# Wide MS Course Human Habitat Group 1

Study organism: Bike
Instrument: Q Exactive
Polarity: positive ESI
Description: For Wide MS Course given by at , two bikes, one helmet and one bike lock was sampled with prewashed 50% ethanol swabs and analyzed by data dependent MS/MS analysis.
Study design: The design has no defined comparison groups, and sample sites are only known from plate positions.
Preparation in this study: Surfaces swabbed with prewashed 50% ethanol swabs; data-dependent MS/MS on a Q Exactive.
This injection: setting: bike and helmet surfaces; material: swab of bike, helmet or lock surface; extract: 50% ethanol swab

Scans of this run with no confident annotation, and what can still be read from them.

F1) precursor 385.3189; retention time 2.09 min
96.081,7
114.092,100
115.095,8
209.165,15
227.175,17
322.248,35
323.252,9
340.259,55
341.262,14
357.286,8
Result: Low-mass fragments fit 114.092 C6H12NO+, 96.081 C6H10N+.

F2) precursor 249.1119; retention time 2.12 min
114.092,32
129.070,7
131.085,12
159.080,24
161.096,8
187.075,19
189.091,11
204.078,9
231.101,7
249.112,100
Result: Ion formula C14H17O4+; adduct and structure open.
Fragment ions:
- 129.070 C10H9+
- 131.085 C10H11+
- 159.080 C11H11O+
- 161.096 C11H13O+
- 187.075 C12H11O2+
- 189.091 C12H13O2+
- 204.078 C12H12O3+•
- 231.101 C14H15O3+
- 249.112 C14H17O4+ precursor

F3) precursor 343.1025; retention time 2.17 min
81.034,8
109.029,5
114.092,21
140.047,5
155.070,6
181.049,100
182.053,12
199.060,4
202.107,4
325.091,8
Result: [M+H-H2O]+ of C15H20O10; a weak lead is COc1cc(C(=O)OCC2OC(O)C(O)C(O)C2O)cc(OC)c1O or something close to it.
Ranked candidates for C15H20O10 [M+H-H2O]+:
- COc1cc(C(=O)OCC2OC(O)C(O)C(O)C2O)cc(OC)c1O 59%
- Benzoic acid + 1O, 2MeO, O-Hex, COc1cc(C(=O)OC2OC(CO)C(O)C(O)C2O)cc(OC)c1O 4%
- something else 37%
Fragment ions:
- 81.034 C5H5O+
- 109.029 C6H5O2+
- 155.070 C8H11O3+
- 181.049 C9H9O4+
- 325.091 C15H17O8+

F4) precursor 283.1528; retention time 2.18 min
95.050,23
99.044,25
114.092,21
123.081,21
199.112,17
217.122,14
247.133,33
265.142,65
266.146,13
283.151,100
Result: Losses from the precursor: H2O to 265.142, 2 H2O to 247.133. Low-mass fragments fit 114.092 C6H12NO+, 99.044 C5H7O2+, 95.050 C6H7O+.

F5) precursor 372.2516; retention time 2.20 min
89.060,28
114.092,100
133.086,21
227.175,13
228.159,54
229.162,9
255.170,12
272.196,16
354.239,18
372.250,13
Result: Low-mass fragments fit 133.086 C6H13O3+, 114.092 C6H12NO+, 89.060 C4H9O2+.

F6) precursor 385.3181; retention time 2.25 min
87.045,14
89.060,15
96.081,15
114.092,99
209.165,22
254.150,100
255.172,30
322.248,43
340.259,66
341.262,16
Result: Low-mass fragments fit 114.092 C6H12NO+, 96.081 C6H10N+, 89.060 C4H9O2+, 87.045 C4H7O2+.

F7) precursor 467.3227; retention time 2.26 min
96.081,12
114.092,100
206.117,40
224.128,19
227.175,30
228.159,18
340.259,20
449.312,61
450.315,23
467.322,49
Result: C24H43N4O5+; most likely C24H42N4O5 as [M+H]+. No structure assigned.
Fragment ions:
- 96.081 C6H10N+
- 114.092 C6H12NO+
- 206.117 C12H16NO2+
- 224.128 C12H18NO3+
- 227.175 C12H23N2O2+
- 228.159 C12H22NO3+
- 340.259 C18H34N3O3+
- 449.312 C24H41N4O4+
- 467.322 C24H43N4O5+ precursor

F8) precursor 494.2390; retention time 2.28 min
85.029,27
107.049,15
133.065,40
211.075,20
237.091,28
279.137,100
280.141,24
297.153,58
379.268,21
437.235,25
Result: C25H36NO9+; most likely C25H32O9 as [M+NH4]+. No structure assigned.

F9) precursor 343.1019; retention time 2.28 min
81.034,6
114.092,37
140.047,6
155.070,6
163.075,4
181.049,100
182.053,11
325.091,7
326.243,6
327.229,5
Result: [M+H-H2O]+ of C15H20O10; a weak lead is COc1cc(C(=O)OCC2OC(O)C(O)C(O)C2O)cc(OC)c1O or something close to it. Likely class: Tannins.
Ranked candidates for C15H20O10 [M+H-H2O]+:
- COc1cc(C(=O)OCC2OC(O)C(O)C(O)C2O)cc(OC)c1O 55%
- Benzoic acid + 1O, 2MeO, O-Hex, COc1cc(C(=O)OC2OC(CO)C(O)C(O)C2O)cc(OC)c1O 5%
- something else 40%
Fragment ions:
- 81.034 C5H5O+
- 155.070 C8H11O3+
- 163.075 C10H11O2+
- 181.049 C9H9O4+
- 325.091 C15H17O8+

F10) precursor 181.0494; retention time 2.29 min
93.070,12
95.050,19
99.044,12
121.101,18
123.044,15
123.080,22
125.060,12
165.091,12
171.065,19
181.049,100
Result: Ion formula C9H9O4+; adduct and structure open.

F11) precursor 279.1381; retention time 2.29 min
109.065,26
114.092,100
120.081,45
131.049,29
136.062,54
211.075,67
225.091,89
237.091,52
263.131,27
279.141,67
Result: Losses from the precursor: C3H6 to 237.091, C5H8 to 211.075. Low-mass fragments fit 136.062 C5H6N5+, 120.081 C8H10N+, 114.092 C6H12NO+, 109.065 C7H9O+.

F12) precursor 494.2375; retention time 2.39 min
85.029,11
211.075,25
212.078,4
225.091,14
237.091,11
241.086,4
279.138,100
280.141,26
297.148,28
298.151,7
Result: C25H36NO9+; most likely C25H32O9 as [M+NH4]+. No structure assigned.

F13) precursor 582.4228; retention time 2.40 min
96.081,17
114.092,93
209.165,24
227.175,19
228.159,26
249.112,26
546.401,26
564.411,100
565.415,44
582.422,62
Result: Tentative composition C30H56N5O6+.
Fragment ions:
- 96.081 C6H10N+
- 114.092 C6H12NO+
- 209.165 C12H21N2O+
- 227.175 C12H23N2O2+
- 228.159 C12H22NO3+
- 249.112 C14H17O4+
- 546.401 C30H52N5O4+
- 564.411 C30H54N5O5+
- 582.422 C30H56N5O6+ precursor

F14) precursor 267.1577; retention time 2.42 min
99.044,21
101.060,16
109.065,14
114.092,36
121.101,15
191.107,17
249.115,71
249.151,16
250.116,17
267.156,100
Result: Losses from the precursor: C6H10O4 to 121.101. Low-mass fragments fit 121.101 C9H13+, 114.092 C6H12NO+, 109.065 C7H9O+, 101.060 C5H9O2+, 99.044 C5H7O2+.

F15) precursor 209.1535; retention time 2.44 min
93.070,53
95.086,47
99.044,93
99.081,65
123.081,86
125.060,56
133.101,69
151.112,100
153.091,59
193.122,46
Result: C13H21O2+; most likely C13H20O2 as [M+H]+. No structure assigned.
Ranked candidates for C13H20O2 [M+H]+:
- CC(=O)C=CC12OC1(C)CCCC2(C)C 14%
- hydroxy-beta-ionone, CC(=O)C=CC1=C(C)CC(O)CC1(C)C 5%
- something else 81%
Fragment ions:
- 93.070 C7H9+
- 95.086 C7H11+
- 99.044 C5H7O2+
- 99.081 C6H11O+
- 125.060 C7H9O2+
- 133.101 C10H13+
- 151.112 C10H15O+
- 153.091 C9H13O2+
- 193.122 C12H17O2+

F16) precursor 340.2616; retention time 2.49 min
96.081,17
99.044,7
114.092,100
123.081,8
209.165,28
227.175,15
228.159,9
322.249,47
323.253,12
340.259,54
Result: Low-mass fragments fit 114.092 C6H12NO+, 99.044 C5H7O2+, 96.081 C6H10N+.

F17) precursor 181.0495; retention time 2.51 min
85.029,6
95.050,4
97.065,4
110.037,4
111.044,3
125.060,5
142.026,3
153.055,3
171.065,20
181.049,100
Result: Tentatively Syringic acid, COc1cc(C(=O)O)cc(OC)c1O (C9H10O5, [M+H-H2O]+).
Ranked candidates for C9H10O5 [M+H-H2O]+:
- Syringic acid, COc1cc(C(=O)O)cc(OC)c1O 57%
- 3-Hydroxy-4,5-dimethoxybenzoic acid, COc1cc(C(=O)O)cc(O)c1OC 4%
- something else 39%
Fragment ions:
- 85.029 C4H5O2+
- 95.050 C6H7O+
- 97.065 C6H9O+
- 110.037 C6H6O2+•
- 111.044 C6H7O2+
- 125.060 C7H9O2+
- 142.026 C6H6O4+•
- 153.055 C8H9O3+
- 181.049 C9H9O4+ precursor

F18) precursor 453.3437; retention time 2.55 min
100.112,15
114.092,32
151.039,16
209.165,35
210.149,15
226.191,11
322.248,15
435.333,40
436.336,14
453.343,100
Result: Tentative composition C24H45N4O4+.
Fragment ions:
- 100.112 C6H14N+
- 114.092 C6H12NO+
- 151.039 C8H7O3+
- 209.165 C12H21N2O+
- 210.149 C12H20NO2+
- 226.191 C12H24N3O+
- 322.248 C18H32N3O2+
- 435.333 C24H43N4O3+
- 453.343 C24H45N4O4+ precursor

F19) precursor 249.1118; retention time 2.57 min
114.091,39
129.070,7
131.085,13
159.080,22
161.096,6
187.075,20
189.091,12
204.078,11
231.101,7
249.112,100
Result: Ion formula C14H17O4+; adduct and structure open.
Fragment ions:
- 129.070 C10H9+
- 131.085 C10H11+
- 159.080 C11H11O+
- 161.096 C11H13O+
- 187.075 C12H11O2+
- 189.091 C12H13O2+
- 204.078 C12H12O3+•
- 231.101 C14H15O3+
- 249.112 C14H17O4+ precursor

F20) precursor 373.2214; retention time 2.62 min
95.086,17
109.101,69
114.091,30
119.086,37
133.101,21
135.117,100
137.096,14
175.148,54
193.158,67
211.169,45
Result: C19H33O7+; most likely C19H32O7 as [M+H]+. No structure assigned. Likely class: Fatty Acyls.
Ranked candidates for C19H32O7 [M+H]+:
- CC1=CC(=O)CC(C)(C)C1CCC(C)OC1OC(CO)C(O)C(O)C1O 12%
- something else 88%
Fragment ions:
- 95.086 C7H11+
- 109.101 C8H13+
- 119.086 C9H11+
- 133.101 C10H13+
- 135.117 C10H15+
- 137.096 C9H13O+
- 175.148 C13H19+
- 193.158 C13H21O+
- 211.169 C13H23O2+

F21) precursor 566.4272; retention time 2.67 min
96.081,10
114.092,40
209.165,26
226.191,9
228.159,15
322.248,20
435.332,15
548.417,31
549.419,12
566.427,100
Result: Tentatively O=C1CCCCCNC(=O)CCCCCNC(=O)CCCCCNC(=O)CCCCCNC(=O)CCCCCN1 (C30H55N5O5, [M+H]+).
Ranked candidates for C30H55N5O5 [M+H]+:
- O=C1CCCCCNC(=O)CCCCCNC(=O)CCCCCNC(=O)CCCCCNC(=O)CCCCCN1 57%
- something else 43%
Fragment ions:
- 96.081 C6H10N+
- 114.092 C6H12NO+
- 209.165 C12H21N2O+
- 226.191 C12H24N3O+
- 228.159 C12H22NO3+
- 322.248 C18H32N3O2+
- 435.332 C24H43N4O3+
- 548.417 C30H54N5O4+
- 566.427 C30H56N5O5+ precursor

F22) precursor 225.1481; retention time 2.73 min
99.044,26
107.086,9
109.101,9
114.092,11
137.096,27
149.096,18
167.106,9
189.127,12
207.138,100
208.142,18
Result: C13H21O3+; most likely C13H20O3 as [M+H]+. No structure assigned.
Fragment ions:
- 99.044 C5H7O2+
- 107.086 C8H11+
- 109.101 C8H13+
- 137.096 C9H13O+
- 149.096 C10H13O+
- 167.106 C10H15O2+
- 189.127 C13H17O+
- 207.138 C13H19O2+

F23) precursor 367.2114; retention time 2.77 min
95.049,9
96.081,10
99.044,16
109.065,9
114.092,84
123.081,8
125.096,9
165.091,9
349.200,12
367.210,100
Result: Tentative composition C20H31O6+.

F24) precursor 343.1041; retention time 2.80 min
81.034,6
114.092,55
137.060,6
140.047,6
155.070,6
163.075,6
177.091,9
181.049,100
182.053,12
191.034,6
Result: Low-mass fragments fit 114.092 C6H12NO+, 81.034 C5H5O+. Tentative formulas, best first: C14H20N2O6P+ (score 0.39, explains 88%); C16H15N4O5+ (score 0.10, explains 83%).

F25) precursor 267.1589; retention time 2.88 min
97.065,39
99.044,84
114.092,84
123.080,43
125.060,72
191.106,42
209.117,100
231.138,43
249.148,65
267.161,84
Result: Losses from the precursor: H2O to 249.148, 2 H2O to 231.138. Low-mass fragments fit 125.060 C7H9O2+, 114.092 C6H12NO+, 99.044 C5H7O2+, 97.065 C6H9O+.

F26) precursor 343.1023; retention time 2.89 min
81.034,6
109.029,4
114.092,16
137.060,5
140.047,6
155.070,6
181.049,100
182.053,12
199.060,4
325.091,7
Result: [M+H-H2O]+ of C15H20O10; a weak lead is COc1cc(C(=O)OCC2OC(O)C(O)C(O)C2O)cc(OC)c1O or something close to it. Likely class: Tannins.
Ranked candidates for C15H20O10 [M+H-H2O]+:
- COc1cc(C(=O)OCC2OC(O)C(O)C(O)C2O)cc(OC)c1O 57%
- Benzoic acid + 1O, 2MeO, O-Hex, COc1cc(C(=O)OC2OC(CO)C(O)C(O)C2O)cc(OC)c1O 5%
- something else 38%
Fragment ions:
- 81.034 C5H5O+
- 137.060 C8H9O2+
- 155.070 C8H11O3+
- 181.049 C9H9O4+
- 325.091 C15H17O8+

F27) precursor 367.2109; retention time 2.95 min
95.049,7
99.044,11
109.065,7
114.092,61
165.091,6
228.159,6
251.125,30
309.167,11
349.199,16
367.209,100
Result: Low-mass fragments fit 114.092 C6H12NO+, 109.065 C7H9O+, 99.044 C5H7O2+, 95.049 C6H7O+.

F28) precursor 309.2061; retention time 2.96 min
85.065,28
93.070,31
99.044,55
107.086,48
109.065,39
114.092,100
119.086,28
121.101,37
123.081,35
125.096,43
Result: Ion formula C18H29O4+; adduct and structure open.
Fragment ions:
- 85.065 C5H9O+
- 93.070 C7H9+
- 99.044 C5H7O2+
- 107.086 C8H11+
- 109.065 C7H9O+
- 119.086 C9H11+
- 121.101 C9H13+

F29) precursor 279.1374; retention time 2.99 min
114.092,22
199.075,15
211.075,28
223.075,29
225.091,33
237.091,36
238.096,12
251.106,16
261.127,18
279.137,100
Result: C19H19O2+; most likely C19H18O2 as [M+H]+. No structure assigned.
Ranked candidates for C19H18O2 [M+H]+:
- Oc1ccc2cc1-c1cc(ccc1O)CCC=CC=CC2 10%
- Oc1ccc2cc1Oc1ccc(cc1)CCC=CC=CC2 8%
- something else 82%
Fragment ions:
- 199.075 C13H11O2+
- 211.075 C14H11O2+
- 223.075 C15H11O2+
- 225.091 C15H13O2+
- 237.091 C16H13O2+
- 251.106 C17H15O2+
- 261.127 C19H17O+
- 279.137 C19H19O2+ precursor

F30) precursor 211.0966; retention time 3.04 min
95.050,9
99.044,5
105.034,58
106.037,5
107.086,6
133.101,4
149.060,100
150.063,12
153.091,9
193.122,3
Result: [M+H]+ of C11H14O4, probably 2-(2-Hydroxyethoxy)ethyl benzoate, O=C(OCCOCCO)c1ccccc1. Likely class: Benzene and substituted derivatives.
Ranked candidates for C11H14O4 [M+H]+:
- 2-(2-Hydroxyethoxy)ethyl benzoate, O=C(OCCOCCO)c1ccccc1 73%
- something else 27%
Fragment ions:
- 95.050 C6H7O+
- 99.044 C5H7O2+
- 105.034 C7H5O+ benzoyl
- 107.086 C8H11+
- 133.101 C10H13+
- 149.060 C9H9O2+
- 153.091 C9H13O2+

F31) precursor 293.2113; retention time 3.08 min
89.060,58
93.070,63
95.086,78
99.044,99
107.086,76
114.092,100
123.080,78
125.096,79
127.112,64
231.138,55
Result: Ion formula C18H29O3+; adduct and structure open.
Fragment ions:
- 93.070 C7H9+
- 95.086 C7H11+
- 99.044 C5H7O2+
- 107.086 C8H11+
- 127.112 C8H15O+
- 231.138 C15H19O2+

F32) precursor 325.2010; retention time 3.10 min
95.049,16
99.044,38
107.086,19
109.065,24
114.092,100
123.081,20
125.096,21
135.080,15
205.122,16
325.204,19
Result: C18H29O5+; most likely C18H28O5 as [M+H]+. No structure assigned. This scan alone may not settle the call.
Fragment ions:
- 95.049 C6H7O+
- 99.044 C5H7O2+
- 107.086 C8H11+
- 109.065 C7H9O+
- 205.122 C13H17O2+
- 325.204 C18H29O5+ precursor

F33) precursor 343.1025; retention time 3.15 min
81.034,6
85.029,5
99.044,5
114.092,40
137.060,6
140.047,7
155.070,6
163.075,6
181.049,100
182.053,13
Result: C15H19O9+; most likely C15H18O9 as [M+H]+. No structure assigned.
Fragment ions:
- 81.034 C5H5O+
- 85.029 C4H5O2+
- 99.044 C5H7O2+
- 137.060 C8H9O2+
- 155.070 C8H11O3+
- 163.075 C10H11O2+
- 181.049 C9H9O4+

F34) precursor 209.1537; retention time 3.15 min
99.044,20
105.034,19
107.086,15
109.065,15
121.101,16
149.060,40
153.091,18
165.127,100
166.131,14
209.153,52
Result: C13H21O2+; most likely C13H20O2 as [M+H]+. No structure assigned.
Fragment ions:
- 99.044 C5H7O2+
- 105.034 C7H5O+
- 107.086 C8H11+
- 109.065 C7H9O+
- 121.101 C9H13+
- 153.091 C9H13O2+
- 165.127 C11H17O+
- 209.153 C13H21O2+ precursor
